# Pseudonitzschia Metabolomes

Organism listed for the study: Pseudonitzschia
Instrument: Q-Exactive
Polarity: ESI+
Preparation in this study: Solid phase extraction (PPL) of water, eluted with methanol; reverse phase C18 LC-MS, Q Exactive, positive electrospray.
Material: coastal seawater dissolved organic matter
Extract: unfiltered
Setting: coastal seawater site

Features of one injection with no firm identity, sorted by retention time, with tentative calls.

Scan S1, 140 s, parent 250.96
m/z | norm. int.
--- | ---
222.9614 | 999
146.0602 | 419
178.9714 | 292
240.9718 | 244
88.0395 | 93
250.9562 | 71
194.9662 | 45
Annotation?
Likely inorganic or metal-containing ion. (p = 0.80)

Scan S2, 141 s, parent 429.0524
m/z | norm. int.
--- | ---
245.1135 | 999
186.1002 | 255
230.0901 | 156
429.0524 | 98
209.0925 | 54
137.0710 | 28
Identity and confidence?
No confident formula. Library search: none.

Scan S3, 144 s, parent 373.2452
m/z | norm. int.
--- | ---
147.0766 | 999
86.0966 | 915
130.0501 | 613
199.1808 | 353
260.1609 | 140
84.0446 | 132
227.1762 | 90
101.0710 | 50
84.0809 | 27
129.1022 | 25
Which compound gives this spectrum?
By mass alone: 147.0766 C5H11N2O3+, 130.0501 C5H8NO3+, 101.0710 C4H9N2O+, 86.0966 C5H12N+, 84.0446 C4H6NO+. No confident formula. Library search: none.

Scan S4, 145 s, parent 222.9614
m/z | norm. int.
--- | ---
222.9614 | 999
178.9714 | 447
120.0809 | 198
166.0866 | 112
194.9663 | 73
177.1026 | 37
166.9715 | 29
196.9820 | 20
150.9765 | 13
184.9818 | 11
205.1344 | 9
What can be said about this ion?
Likely inorganic or metal-containing ion. (p = 0.80)

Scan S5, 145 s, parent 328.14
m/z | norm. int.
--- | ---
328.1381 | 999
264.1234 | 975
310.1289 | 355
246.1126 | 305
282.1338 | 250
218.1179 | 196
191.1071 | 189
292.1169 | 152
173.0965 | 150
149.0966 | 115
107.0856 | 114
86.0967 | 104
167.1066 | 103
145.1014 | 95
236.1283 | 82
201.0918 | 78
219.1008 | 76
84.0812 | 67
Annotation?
By mass alone: 149.0966 C10H13O+, 107.0856 C8H11+, 86.0967 C5H12N+, 84.0812 C5H10N+. No confident formula. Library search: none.

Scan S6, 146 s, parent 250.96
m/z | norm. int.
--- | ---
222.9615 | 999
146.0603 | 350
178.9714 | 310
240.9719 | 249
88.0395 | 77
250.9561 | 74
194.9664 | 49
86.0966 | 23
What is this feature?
Likely inorganic or metal-containing ion. (p = 0.80)

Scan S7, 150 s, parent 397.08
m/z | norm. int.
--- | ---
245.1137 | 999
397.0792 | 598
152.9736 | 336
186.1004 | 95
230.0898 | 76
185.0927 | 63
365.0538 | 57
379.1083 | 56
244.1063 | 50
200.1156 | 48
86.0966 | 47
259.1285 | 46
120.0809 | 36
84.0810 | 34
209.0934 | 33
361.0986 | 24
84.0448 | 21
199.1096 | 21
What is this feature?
No confident formula. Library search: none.

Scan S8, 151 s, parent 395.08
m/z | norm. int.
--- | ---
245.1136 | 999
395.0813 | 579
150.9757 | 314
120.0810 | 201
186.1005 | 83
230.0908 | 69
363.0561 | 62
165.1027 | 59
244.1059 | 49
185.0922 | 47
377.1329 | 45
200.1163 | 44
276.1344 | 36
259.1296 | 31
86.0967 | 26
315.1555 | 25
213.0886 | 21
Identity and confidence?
By mass alone: 165.1027 C9H13N2O+, 120.0810 C8H10N+. No confident formula. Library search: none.
